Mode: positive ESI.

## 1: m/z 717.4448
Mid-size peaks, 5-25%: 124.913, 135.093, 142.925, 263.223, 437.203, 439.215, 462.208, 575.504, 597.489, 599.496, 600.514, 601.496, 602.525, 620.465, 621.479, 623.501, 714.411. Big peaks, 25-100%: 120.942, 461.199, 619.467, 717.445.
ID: Tentative composition C39H67NaO8P+. Observed at 504 s.

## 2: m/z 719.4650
Mid-size peaks, 5-25%: 95.061, 109.077, 120.943, 121.079, 175.128, 263.224, 457.229, 460.364, 461.207 [C23H35NaO6P+], 495.262, 498.379, 577.502, 600.513, 601.519, 623.489, 717.446. Big peaks, 25-100%: 575.502, 576.508, 599.501 [C37H68NaO4+], 621.484 [C39H66NaO4+ (loss of H3PO4)], 622.489, 719.461 [C39H69NaO8P+ precursor].
ID: Ion C39H69NaO8P+, likely [M+Na]+ of C39H69O8P; structure open. Class: Glycerophospholipids. A better scan would help confirm this. Observed at 449 s.

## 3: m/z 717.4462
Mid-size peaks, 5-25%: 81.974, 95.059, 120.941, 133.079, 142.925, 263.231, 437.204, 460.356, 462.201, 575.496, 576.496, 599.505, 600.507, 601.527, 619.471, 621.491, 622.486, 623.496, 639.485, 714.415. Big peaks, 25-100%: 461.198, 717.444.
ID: Tentative composition C39H67NaO8P+. Observed at 493 s.

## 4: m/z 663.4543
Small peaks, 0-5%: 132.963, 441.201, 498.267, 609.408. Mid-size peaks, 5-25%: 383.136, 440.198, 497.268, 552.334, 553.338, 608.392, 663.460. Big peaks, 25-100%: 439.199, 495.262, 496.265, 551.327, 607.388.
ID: Tentative composition C42H64O4P+. Another ion of the same compound would help confirm this. Observed at 512 s.

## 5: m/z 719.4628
Mid-size peaks, 5-25%: 120.945, 123.092, 124.914, 221.142, 437.195, 439.224, 460.362, 461.199, 498.276 [C26H43O7P+•], 577.506, 619.469, 623.495. Big peaks, 25-100%: 95.058, 497.277, 575.503, 576.504, 599.501 [C37H68NaO4+], 600.508, 621.486 [C39H66NaO4+ (loss of H3PO4)], 622.488, 717.443, 719.458 [C39H69NaO8P+ precursor].
ID: Likely the lipid PA 36:4 (C39H69O8P, [M+Na]+). A better scan would help confirm this. Observed at 458 s.

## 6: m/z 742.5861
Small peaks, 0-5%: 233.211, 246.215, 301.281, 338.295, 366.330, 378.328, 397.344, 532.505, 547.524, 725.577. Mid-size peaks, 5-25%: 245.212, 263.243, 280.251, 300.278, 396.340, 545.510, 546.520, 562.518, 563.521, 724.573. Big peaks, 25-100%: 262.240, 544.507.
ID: Tentative composition C42H80NO9+. Observed at 440 s.

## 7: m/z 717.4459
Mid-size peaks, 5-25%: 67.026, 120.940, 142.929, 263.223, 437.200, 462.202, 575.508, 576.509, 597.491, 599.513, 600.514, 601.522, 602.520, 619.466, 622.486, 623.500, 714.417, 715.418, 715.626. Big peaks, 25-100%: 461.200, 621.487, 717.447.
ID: Tentative composition C39H67NaO8P+. A better scan would help confirm this. Much of the strong signal is not assigned to this ion. Observed at 488 s.

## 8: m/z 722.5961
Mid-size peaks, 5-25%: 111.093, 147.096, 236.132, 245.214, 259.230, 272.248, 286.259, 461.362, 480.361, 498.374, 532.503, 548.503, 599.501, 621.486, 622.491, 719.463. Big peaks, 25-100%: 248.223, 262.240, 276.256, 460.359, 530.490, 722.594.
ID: Fragments with one fitting formula: 111.093 C6H11N2+. Observed at 426 s.

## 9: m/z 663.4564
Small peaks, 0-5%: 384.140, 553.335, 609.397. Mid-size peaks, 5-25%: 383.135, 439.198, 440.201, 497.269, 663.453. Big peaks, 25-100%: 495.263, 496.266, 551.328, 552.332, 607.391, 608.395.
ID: Tentative composition C42H64O4P+. Another ion of the same compound would help confirm this. Observed at 511 s.

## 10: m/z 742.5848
Mid-size peaks, 5-25%: 105.044, 120.941, 163.988, 245.210 [C14H29O3+], 263.243, 280.254, 300.277, 396.341 [C28H44O+•], 461.204, 462.203, 545.511 [C40H65+], 562.516, 563.519 [C40H67O+], 598.493 [C39H66O4+•], 599.492, 601.516 [C39H69O4+], 695.452, 724.578, 738.618, 739.622. Big peaks, 25-100%: 262.239 [C14H32NO3+], 544.506.
ID: Tentative composition C42H80NO9+. Observed at 444 s.

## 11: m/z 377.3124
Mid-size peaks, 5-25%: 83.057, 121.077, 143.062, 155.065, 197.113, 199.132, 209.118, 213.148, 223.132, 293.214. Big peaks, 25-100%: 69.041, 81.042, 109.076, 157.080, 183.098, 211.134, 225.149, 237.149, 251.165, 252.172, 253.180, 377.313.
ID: Fragments with one fitting formula: 109.076 C6H9N2+. Observed at 436 s.

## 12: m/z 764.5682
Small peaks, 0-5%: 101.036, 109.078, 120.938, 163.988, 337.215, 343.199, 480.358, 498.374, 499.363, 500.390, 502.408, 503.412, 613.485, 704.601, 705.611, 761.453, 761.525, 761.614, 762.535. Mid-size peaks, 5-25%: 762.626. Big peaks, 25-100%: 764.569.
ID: Tentative composition C42H79NNaO9+. Another ion of the same compound would help confirm this. Observed at 444 s.

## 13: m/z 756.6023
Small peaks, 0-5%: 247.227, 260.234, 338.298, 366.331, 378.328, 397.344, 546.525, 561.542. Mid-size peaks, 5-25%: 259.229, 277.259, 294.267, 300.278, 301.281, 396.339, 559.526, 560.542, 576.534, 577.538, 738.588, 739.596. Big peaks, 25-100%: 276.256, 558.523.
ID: Tentative composition C43H82NO9+. A better scan would help confirm this. Observed at 453 s.

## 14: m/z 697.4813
Mid-size peaks, 5-25%: 79.026, 95.061, 109.075, 123.093, 137.112, 161.112, 261.208, 263.222 [C14H31O4+], 317.232 [C17H33O5+], 337.267, 339.279, 541.466, 543.472, 575.500, 576.506, 598.490, 601.510, 631.483, 695.473. Big peaks, 25-100%: 597.483, 599.504 [C39H67O4+ (loss of H3PO4)], 600.508.
ID: Ion C39H70O8P+, likely [M+H]+ of C39H69O8P; structure open. Class: Glycerophospholipids. Observed at 450 s.

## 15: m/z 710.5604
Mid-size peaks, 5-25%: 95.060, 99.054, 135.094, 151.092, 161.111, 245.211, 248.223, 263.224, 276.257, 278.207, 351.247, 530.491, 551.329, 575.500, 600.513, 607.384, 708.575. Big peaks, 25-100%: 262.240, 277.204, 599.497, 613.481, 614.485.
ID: Tentative composition C41H76NO8+. A better scan would help confirm this. Observed at 429 s.

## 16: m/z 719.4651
Mid-size peaks, 5-25%: 95.059, 109.078, 120.943, 121.078, 142.927, 438.198, 439.211, 457.231 [C21H39NaO7P+], 461.203, 462.204, 575.505 [C37H67O4+], 576.507, 597.485 [C37H66NaO4+], 601.515, 619.476, 623.495. Big peaks, 25-100%: 599.503 [C37H68NaO4+], 600.507, 621.487 [C39H66NaO4+ (loss of H3PO4)], 622.492, 717.447, 719.463 [C39H69NaO8P+ precursor].
ID: Ion C39H69NaO8P+, likely [M+Na]+ of C39H69O8P; structure open. Class: Glycerophospholipids. Observed at 546 s.

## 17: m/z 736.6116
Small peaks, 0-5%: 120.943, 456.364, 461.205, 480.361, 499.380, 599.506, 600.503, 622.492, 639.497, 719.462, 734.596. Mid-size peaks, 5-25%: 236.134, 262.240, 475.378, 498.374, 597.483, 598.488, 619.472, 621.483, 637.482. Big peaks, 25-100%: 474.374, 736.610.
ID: Unassigned. Observed at 442 s.

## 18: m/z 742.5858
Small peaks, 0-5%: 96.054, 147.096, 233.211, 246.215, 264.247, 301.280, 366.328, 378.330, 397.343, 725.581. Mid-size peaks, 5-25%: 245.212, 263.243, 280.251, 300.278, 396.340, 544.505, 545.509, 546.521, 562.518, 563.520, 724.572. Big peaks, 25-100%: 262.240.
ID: Tentative composition C42H80NO9+. Observed at 441 s.

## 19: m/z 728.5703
Mid-size peaks, 5-25%: 231.196 [C13H27O3+], 245.212 [C14H29O3+], 249.227, 263.243, 266.235, 272.246, 277.259, 280.251, 286.262, 300.278, 382.325 [C27H42O+•], 396.340, 532.505, 549.505, 710.558 [C41H76NO8+ (loss of H2O)], 711.561 [C41H77NO8+•]. Big peaks, 25-100%: 248.223 [C13H30NO3+], 262.240, 276.256, 530.491, 531.495, 548.501 [C35H66NO3+].
ID: Tentative composition C41H78NO9+. Observed at 427 s.

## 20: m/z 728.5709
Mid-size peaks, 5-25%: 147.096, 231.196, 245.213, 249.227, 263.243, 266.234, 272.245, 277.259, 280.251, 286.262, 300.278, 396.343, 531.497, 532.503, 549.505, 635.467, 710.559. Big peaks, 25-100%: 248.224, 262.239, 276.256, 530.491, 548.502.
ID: Tentative composition C41H78NO9+. A better scan would help confirm this. Observed at 428 s.

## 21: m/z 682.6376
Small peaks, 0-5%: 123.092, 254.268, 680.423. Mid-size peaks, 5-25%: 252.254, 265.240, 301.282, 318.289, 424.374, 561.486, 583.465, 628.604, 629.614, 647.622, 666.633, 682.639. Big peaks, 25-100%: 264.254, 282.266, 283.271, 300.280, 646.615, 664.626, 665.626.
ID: Likely the lipid Cer 42:1;O4 (C42H83NO5, [M+H]+). Observed at 436 s.

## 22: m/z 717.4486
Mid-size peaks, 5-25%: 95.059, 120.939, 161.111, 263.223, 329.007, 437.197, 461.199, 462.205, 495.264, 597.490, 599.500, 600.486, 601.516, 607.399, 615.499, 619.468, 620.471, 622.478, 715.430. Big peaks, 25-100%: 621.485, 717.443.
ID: Tentative composition C39H67NaO8P+. Observed at 517 s.

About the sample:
Organism or sample type: Scutiger ellisii
Acquired on: impact HD
Setting: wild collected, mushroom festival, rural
Material: mushroom fruiting body tissue
Extract: methanol
Data set: Mount Pisgah Mushrooms 2019 Samples
